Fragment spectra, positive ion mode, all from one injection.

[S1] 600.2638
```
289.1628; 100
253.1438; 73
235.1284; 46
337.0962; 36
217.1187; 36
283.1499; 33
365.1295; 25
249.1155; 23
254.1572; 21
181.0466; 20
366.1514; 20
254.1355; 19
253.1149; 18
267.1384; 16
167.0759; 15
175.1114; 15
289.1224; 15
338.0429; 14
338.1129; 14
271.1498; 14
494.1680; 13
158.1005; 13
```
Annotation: The ion is C28H42NO13+. This scan alone may not settle the call. Confidence 0.93. Elutes at 2.8 min.
Peak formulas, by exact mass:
175.1114: C12H15O+
253.1438: C14H21O4+
254.1572: C10H24NO6+
267.1384: C18H19O2+
271.1498: C21H19+
283.1499: C22H19+
289.1224: C20H17O2+
289.1628: C14H25O6+
337.0962: C9H21O13+
365.1295: C11H25O13+

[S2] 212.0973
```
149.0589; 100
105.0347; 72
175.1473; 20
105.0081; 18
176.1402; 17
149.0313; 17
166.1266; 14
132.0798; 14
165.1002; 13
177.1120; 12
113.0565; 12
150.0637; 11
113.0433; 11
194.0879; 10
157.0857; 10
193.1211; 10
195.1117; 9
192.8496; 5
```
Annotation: Best ion formula, uncertain: C11H15O4+. What was isolated is the M+1 isotope of that ion. Confidence 0.57. Elutes at 3.9 min.

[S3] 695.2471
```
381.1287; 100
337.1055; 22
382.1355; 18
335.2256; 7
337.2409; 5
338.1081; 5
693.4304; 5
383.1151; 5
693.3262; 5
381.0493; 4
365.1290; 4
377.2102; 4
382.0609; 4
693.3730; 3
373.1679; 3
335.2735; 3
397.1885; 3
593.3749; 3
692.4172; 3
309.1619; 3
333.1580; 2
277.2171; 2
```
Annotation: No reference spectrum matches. Formula candidates: C40H39O11+, score 0.18; C28H43N2O18+, score 0.14. Elutes at 5.3 min.

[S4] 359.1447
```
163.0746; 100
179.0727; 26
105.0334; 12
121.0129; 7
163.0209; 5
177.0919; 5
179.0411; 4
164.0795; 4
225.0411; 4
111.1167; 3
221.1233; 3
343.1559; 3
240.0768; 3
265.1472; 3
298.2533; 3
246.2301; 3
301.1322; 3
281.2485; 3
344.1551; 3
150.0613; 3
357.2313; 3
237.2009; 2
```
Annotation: Ion C20H23O6+, likely [M+H]+ of C20H22O6; structure open. This scan alone may not settle the call. Confidence 0.86. Elutes at 6.3 min.
Peak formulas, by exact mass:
105.0334: C7H5O+
121.0129: C3H5O5+
163.0746: C10H11O2+
177.0919: C11H13O2+

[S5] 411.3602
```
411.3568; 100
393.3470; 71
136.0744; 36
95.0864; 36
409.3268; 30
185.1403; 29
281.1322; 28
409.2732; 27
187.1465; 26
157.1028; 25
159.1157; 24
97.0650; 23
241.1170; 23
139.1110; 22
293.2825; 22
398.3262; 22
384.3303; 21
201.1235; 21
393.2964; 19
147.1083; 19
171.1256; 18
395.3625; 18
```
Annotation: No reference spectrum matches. Formula candidates: C24H47N2O3+, score 0.22. Small ions: 95.0864 C7H11+. Elutes at 7.4 min.

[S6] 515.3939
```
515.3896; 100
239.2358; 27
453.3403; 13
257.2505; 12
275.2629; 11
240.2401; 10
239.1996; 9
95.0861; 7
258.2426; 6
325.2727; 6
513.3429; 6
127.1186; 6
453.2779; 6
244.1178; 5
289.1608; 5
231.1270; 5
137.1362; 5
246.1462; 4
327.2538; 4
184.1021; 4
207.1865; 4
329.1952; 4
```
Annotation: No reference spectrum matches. No formula scored well. Small ions: 95.0861 C7H11+. Elutes at 7.6 min.

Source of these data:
Source given for the study: environmental samples
MS platform: maXis
Run details: method: reverse phase C18, positive ESI, maXis II; treatment: cadaver decomposition; setting: semi-arid steppe facility; material: soil swab near human cadaver
Study: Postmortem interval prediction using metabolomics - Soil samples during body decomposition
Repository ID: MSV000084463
